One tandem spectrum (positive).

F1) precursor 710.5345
412.2828 | 100.0 (C26H38NO3+)
414.3004 | 99.9 (C26H40NO3+)
337.2527 | 40.0 (C24H33O+)
413.2877 | 39.8
415.3010 | 22.7
319.2453 | 15.2
161.1338 | 13.5
692.5219 | 13.4 (C44H70NO5+ (loss of H2O))
147.1146 | 12.6
227.1416 | 11.6 (C16H19O+)
201.1630 | 11.5 (C15H21+)
177.1256 | 11.4
213.1637 | 10.6 (C16H21+)
159.1169 | 9.5 (C12H15+)
338.2546 | 9.4
135.1173 | 9.2 (C10H15+)
229.1560 | 8.7
163.1469 | 8.5 (C12H19+)
211.1452 | 8.3
339.2699 | 7.5
239.1761 | 7.4
185.1330 | 7.3 (C14H17+)
149.0940 | 6.9
209.1320 | 6.6 (C16H17+)
237.1622 | 6.6 (C18H21+)
710.5312 | 6.5 (precursor)
184.0698 | 6.4
694.5359 | 6.4
-> Likely formula C44H71NO6 ([M+H]+, ion C44H72NO6+). Class: Steroids and steroid derivatives. Confidence 0.80. tR 11.4 min.
Possible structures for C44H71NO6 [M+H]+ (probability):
  CCCCCC=CCC=CCC=CCCCCC(=O)OC1CCC2(C)C(CCC3C2CC(O)C2(C)C(C(C)CCC(=O)NCC(=O)O)CCC32)C1 (in silico) (0.19)
  none of these (0.81)

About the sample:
Source: Homo sapiens
Mass spectrometer: maXis
Study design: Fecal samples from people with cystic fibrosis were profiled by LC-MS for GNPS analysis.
Clinical group: cystic fibrosis
Material: feces
Data set: CF Fecal study
Keywords: cystic fibrosis, fecal
Accession: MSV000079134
